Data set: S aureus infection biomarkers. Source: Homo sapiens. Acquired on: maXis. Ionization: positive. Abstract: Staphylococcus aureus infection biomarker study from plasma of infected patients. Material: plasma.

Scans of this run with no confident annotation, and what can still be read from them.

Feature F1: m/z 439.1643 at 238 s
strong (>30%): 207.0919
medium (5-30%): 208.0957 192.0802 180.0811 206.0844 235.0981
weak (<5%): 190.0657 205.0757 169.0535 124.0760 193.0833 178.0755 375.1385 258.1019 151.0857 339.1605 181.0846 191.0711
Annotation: Tentatively CC(O)CCc1nc(Cl)c(CO)n1Cc1ccc(-c2ccccc2-c2nn[nH]n2)cc1 or a related isomer (C22H23ClN6O2, [M+H]+). Confidence 0.52.
Assigned peaks: 180.0811 = C13H10N+
Structure candidates for C22H23ClN6O2 [M+H]+, most likely first: CC(O)CCc1nc(Cl)c(CO)n1Cc1ccc(-c2ccccc2-c2nn[nH]n2)cc1 0.41; CCCC(O)c1nc(Cl)c(CO)n1Cc1ccc(-c2ccccc2-c2nn[nH]n2)cc1 0.06; other 0.53

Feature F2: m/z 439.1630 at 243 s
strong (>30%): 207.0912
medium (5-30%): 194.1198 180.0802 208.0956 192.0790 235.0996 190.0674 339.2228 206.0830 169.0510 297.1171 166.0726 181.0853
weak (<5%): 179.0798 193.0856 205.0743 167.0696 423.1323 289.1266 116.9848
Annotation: Tentatively CC(O)CCc1nc(Cl)c(CO)n1Cc1ccc(-c2ccccc2-c2nn[nH]n2)cc1 or a related isomer (C22H23ClN6O2, [M+H]+). Confidence 0.52.
Assigned peaks: 166.0726 = C6H8N5O+; 169.0510 = C9H5N4+; 190.0674 = C14H8N+; 194.1198 = C11H16NO2+
Structure candidates for C22H23ClN6O2 [M+H]+, most likely first: CC(O)CCc1nc(Cl)c(CO)n1Cc1ccc(-c2ccccc2-c2nn[nH]n2)cc1 0.41; CCCC(O)c1nc(Cl)c(CO)n1Cc1ccc(-c2ccccc2-c2nn[nH]n2)cc1 0.06; other 0.53

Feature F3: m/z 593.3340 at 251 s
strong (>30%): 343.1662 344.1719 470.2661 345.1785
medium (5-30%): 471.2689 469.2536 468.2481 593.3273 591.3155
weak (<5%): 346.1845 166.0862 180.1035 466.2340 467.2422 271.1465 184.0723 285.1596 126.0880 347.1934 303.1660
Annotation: Ion C33H45N4O6+, likely [M+H]+ of C33H44N4O6; structure open. Class: Tetrapyrroles and derivatives. Confidence 0.88.
Assigned peaks: 343.1662 = C19H23N2O4+; 345.1785 = C14H25N4O6+; 468.2481 = C26H34N3O5+; 469.2536 = C30H33N2O3+; 470.2661 = C26H36N3O5+
Structure candidates for C33H44N4O6 [M+H]+, most likely first: CCC1=C(C)C(=O)NC1CC1=NC(=Cc2[nH]c(CC3NC(=O)C(CC)C3C)c(C)c2CCC(=O)O)C(CCC(=O)O)=C1C (in silico) 0.12; CCC=C(C)C(Cc1[nH]c(C=C2N=C(CC3NC(=O)C(C)=C3CC)C(C)=C2CCC(=O)O)c(CCC(=O)O)c1C)NC=O 0.04; other 0.84

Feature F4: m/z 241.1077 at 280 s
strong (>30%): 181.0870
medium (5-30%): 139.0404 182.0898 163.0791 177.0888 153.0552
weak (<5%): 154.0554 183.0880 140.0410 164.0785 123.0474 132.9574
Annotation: Ion formula probably C12H17O5+. Another ion of the same compound would help confirm this. Confidence 0.86.
Assigned peaks: 139.0404 = C7H7O3+; 153.0552 = C8H9O3+; 181.0870 = C10H13O3+

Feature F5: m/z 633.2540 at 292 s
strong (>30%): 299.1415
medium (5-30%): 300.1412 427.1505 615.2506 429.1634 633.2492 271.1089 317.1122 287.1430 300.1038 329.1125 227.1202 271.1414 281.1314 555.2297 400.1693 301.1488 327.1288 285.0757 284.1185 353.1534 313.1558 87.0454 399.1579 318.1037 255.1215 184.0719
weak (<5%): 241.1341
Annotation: Ion formula probably C31H38N4NaO9+. Confidence 0.56.
Assigned peaks: 87.0454 = C4H7O2+; 184.0719 = C7H10N3O3+; 227.1202 = C14H15N2O+; 633.2492 = C31H38N4NaO9+ precursor
Structure candidates for C31H38N4O9 [M+Na]+, most likely first: CC(=O)NC(Cc1ccc(O)cc1)C(=O)NC(C(=O)N1CC(Oc2ccccc2)CC1C(=O)NC(C=O)CC(=O)O)C(C)C 0.21; other 0.79

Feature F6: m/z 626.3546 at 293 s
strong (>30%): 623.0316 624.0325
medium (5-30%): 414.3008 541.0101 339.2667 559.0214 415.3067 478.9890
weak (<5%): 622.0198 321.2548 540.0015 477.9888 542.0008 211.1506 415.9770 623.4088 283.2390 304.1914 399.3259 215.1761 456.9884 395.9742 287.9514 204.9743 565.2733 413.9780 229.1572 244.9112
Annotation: Ion C32H52NO11+, likely [M+H]+ of C32H51NO11; structure open. Some main peaks are unassigned, so the spectrum may be mixed.

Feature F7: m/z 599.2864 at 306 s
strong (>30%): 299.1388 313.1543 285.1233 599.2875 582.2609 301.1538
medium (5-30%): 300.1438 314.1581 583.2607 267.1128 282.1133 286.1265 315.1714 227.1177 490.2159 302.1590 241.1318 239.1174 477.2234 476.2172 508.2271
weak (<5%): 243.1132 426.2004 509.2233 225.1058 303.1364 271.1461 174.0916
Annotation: Tentatively C=CC1=C(C)C(=Cc2[nH]c(Cc3[nH]c(C=C4NC(=O)C(C)=C4C=C)c(C)c3CCC(=O)O)c(CCC(=O)OC)c2C)NC1=O or a related isomer (C34H38N4O6, [M+H]+). Class: Tetrapyrroles and derivatives. Confidence 0.51.
Assigned peaks: 227.1177 = C14H15N2O+; 239.1174 = C15H15N2O+; 243.1132 = C14H15N2O2+; 267.1128 = C16H15N2O2+; 282.1133 = C17H16NO3+; 285.1233 = C16H17N2O3+; 299.1388 = C17H19N2O3+; 303.1364 = C16H19N2O4+; 315.1714 = C18H23N2O3+; 476.2172 = C27H30N3O5+; 490.2159 = C31H28N3O3+; 508.2271 = C31H30N3O4+; 509.2233 = C30H29N4O4+; 582.2609 = C34H36N3O6+; 583.2607 = C33H35N4O6+; 599.2875 = C34H39N4O6+ precursor
Structure candidates for C34H38N4O6 [M+H]+, most likely first: C=CC1=C(C)C(=Cc2[nH]c(Cc3[nH]c(C=C4NC(=O)C(C)=C4C=C)c(C)c3CCC(=O)O)c(CCC(=O)OC)c2C)NC1=O 0.10; C=CC1=C(C)C(=O)NC1=Cc1[nH]c(Cc2[nH]c(C=C3NC(=O)C(C)=C3C=C)c(C)c2CCC(=O)OC)c(CCC(=O)O)c1C 0.04; other 0.86

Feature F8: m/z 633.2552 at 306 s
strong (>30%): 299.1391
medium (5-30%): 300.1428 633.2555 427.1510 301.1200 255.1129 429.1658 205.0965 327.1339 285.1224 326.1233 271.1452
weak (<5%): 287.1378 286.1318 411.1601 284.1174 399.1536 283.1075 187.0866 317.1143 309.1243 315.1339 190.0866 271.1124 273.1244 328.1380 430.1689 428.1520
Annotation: Ion formula probably C33H37N4O9+. Confidence 0.66.
Assigned peaks: 187.0866 = C11H11N2O+; 190.0866 = C11H12NO2+; 205.0965 = C11H13N2O2+; 255.1129 = C15H15N2O2+; 271.1452 = C16H19N2O2+; 283.1075 = C16H15N2O3+; 284.1174 = C19H14N3+; 299.1391 = C17H19N2O3+; 301.1200 = C16H17N2O4+; 309.1243 = C18H17N2O3+; 315.1339 = C17H19N2O4+; 317.1143 = C16H17N2O5+; 633.2555 = C33H37N4O9+ precursor

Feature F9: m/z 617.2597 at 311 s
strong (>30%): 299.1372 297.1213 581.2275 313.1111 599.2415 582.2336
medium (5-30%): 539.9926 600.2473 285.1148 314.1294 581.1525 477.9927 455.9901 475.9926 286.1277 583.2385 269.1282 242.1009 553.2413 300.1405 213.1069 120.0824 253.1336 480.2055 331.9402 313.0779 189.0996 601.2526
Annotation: Ion formula probably C33H37N4O8+. A better scan would help confirm this. Confidence 0.75.
Assigned peaks: 120.0824 = C8H10N+; 189.0996 = C6H13N4O3+; 253.1336 = C16H17N2O+; 269.1282 = C16H17N2O2+; 297.1213 = C12H17N4O5+; 299.1372 = C12H19N4O5+; 313.1111 = C19H13N4O+; 314.1294 = C20H16N3O+; 480.2055 = C27H30NO7+

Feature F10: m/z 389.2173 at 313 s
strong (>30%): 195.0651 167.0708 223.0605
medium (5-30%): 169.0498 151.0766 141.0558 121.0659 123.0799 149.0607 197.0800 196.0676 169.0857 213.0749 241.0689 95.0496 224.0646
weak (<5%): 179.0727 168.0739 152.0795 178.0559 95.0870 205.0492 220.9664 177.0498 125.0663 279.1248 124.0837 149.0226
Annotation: Ion C19H33O8+, likely [M+H]+ of C19H32O8; structure open. A better scan would help confirm this. Confidence 0.82.
Assigned peaks: 95.0496 = C6H7O+; 121.0659 = C8H9O+; 123.0799 = C8H11O+; 141.0558 = C7H9O3+; 149.0607 = C9H9O2+; 151.0766 = C9H11O2+; 167.0708 = C9H11O3+; 169.0498 = C8H9O4+; 169.0857 = C9H13O3+; 195.0651 = C10H11O4+; 197.0800 = C10H13O4+; 213.0749 = C10H13O5+
Structure candidates for C19H32O8 [M+H]+, most likely first: CC(C)(COC(=O)CCCCCCCC(=O)O)COC(=O)CCCC(=O)O (in silico) 0.13; other 0.87

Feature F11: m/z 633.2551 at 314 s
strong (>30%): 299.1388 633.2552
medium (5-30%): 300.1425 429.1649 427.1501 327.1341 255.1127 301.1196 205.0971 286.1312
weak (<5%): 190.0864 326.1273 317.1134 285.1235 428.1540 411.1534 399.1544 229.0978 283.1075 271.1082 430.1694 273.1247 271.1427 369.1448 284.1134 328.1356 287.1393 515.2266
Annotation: Ion formula probably C33H37N4O9+. Confidence 0.66.
Assigned peaks: 190.0864 = C11H12NO2+; 205.0971 = C11H13N2O2+; 255.1127 = C15H15N2O2+; 285.1235 = C16H17N2O3+; 286.1312 = C13H20NO6+; 299.1388 = C17H19N2O3+; 301.1196 = C16H17N2O4+; 317.1134 = C16H17N2O5+; 327.1341 = C18H19N2O4+; 633.2552 = C33H37N4O9+ precursor

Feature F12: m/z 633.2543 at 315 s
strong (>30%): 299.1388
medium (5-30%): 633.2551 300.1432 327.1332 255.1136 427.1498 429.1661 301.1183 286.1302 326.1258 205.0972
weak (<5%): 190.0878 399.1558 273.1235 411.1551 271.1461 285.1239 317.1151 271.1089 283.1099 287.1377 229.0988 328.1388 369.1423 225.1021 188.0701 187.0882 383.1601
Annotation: Ion formula probably C33H37N4O9+. Confidence 0.66.
Assigned peaks: 190.0878 = C11H12NO2+; 205.0972 = C11H13N2O2+; 255.1136 = C15H15N2O2+; 271.1461 = C16H19N2O2+; 273.1235 = C15H17N2O3+; 286.1302 = C13H20NO6+; 301.1183 = C16H17N2O4+; 326.1258 = C15H20NO7+; 633.2551 = C33H37N4O9+ precursor

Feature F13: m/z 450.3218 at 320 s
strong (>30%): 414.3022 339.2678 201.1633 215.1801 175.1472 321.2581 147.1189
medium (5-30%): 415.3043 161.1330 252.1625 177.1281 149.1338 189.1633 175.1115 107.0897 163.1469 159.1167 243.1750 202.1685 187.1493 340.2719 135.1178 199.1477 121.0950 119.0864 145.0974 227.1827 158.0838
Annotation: Likely Glycoursodeoxycholic acid, CC(CCC(=O)NCC(=O)O)C1CCC2C3C(O)CC4CC(O)CCC4(C)C3CCC12C (C26H43NO5, [M+H]+). Class: Steroids and steroid derivatives. Confidence 0.80.
Assigned peaks: 119.0864 = C9H11+; 135.1178 = C10H15+; 149.1338 = C11H17+; 159.1167 = C12H15+; 161.1330 = C12H17+; 175.1115 = C12H15O+; 177.1281 = C12H17O+; 187.1493 = C14H19+; 189.1633 = C14H21+; 199.1477 = C15H19+; 201.1633 = C15H21+; 215.1801 = C16H23+; 243.1750 = C17H23O+; 252.1625 = C14H22NO3+; 321.2581 = C24H33+; 339.2678 = C24H35O+; 414.3022 = C26H40NO3+
Structure candidates for C26H43NO5 [M+H]+, most likely first: Glycoursodeoxycholic acid, CC(CCC(=O)NCC(=O)O)C1CCC2C3C(O)CC4CC(O)CCC4(C)C3CCC12C 0.80; glycodeoxycholic acid, CC(CCC(=O)NCC(=O)O)C1CCC2C3CCC4CC(O)CCC4(C)C3CC(O)C12C 0.03; other 0.17

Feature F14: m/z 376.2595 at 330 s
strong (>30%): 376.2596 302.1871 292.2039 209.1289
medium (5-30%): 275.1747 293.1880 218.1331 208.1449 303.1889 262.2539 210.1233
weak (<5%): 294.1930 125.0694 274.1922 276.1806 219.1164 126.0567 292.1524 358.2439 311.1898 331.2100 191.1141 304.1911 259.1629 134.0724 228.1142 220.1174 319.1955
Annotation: Tentatively CC(C)(C)C(=O)Nc1cc(NC(=O)C(C)(C)C)cc(NC(=O)C(C)(C)C)c1 (C21H33N3O3, [M+H]+). Class: Benzene and substituted derivatives. Confidence 0.70.
Assigned peaks: 126.0567 = C6H8NO2+; 208.1449 = C11H18N3O+; 209.1289 = C11H17N2O2+; 210.1233 = C10H16N3O2+; 262.2539 = C18H32N+; 274.1922 = C16H24N3O+; 275.1747 = C16H23N2O2+; 292.2039 = C16H26N3O2+; 293.1880 = C16H25N2O3+; 302.1871 = C17H24N3O2+; 376.2596 = C21H34N3O3+ precursor
Structure candidates for C21H33N3O3 [M+H]+, most likely first: CC(C)(C)C(=O)Nc1cc(NC(=O)C(C)(C)C)cc(NC(=O)C(C)(C)C)c1 0.70; other 0.30

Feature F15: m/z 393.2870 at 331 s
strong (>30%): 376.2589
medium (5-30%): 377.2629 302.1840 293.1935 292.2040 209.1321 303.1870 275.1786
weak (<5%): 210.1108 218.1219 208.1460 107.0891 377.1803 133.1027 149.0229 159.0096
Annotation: Tentatively CC(C)(C)C(=O)Nc1cc(NC(=O)C(C)(C)C)cc(NC(=O)C(C)(C)C)c1 (C21H33N3O3, [M+NH4]+). Class: Benzene and substituted derivatives. Confidence 0.66.
Assigned peaks: 209.1321 = C16H17+; 275.1786 = C16H23N2O2+; 292.2040 = C16H26N3O2+; 376.2589 = C21H34N3O3+
Structure candidates for C21H33N3O3 [M+NH4]+, most likely first: CC(C)(C)C(=O)Nc1cc(NC(=O)C(C)(C)C)cc(NC(=O)C(C)(C)C)c1 0.66; N-[3,5-bis(2-methylbutanoylamino)phenyl]-2-methylbutanamide, CCC(C)C(=O)Nc1cc(NC(=O)C(C)CC)cc(NC(=O)C(C)CC)c1 0.05; other 0.29

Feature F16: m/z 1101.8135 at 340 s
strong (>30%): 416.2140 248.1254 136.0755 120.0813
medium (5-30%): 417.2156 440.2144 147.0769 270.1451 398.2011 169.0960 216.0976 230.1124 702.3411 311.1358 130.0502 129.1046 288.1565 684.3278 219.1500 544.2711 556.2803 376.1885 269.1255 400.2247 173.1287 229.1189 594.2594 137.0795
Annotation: Fragments with one fitting formula: 130.0502 C5H8NO3+, 120.0813 C8H10N+.

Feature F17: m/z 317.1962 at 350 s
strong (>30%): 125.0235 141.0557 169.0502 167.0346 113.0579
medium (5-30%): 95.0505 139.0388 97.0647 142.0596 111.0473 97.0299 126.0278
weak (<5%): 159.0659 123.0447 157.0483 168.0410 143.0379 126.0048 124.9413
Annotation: Ion C16H29O6+, likely [M+H]+ of C16H28O6; structure open. A better scan would help confirm this. Confidence 0.91.
Assigned peaks: 95.0505 = C6H7O+; 97.0299 = C5H5O2+; 97.0647 = C6H9O+; 123.0447 = C7H7O2+; 125.0235 = C6H5O3+; 139.0388 = C7H7O3+; 141.0557 = C7H9O3+; 159.0659 = C7H11O4+; 167.0346 = C8H7O4+; 169.0502 = C8H9O4+

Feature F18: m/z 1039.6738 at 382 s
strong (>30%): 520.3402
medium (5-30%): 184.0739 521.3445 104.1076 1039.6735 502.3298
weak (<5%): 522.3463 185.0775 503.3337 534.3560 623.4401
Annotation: Ion formula probably C52H101N2O14P2+. Some main peaks are unassigned, so the spectrum may be mixed.

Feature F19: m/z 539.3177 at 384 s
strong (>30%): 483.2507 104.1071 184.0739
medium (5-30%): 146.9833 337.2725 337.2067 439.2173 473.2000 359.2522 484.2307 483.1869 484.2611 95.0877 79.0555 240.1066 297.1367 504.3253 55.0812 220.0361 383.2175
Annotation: Fragments with one fitting formula: 104.1071 C5H14NO+, 79.0555 C6H7+.
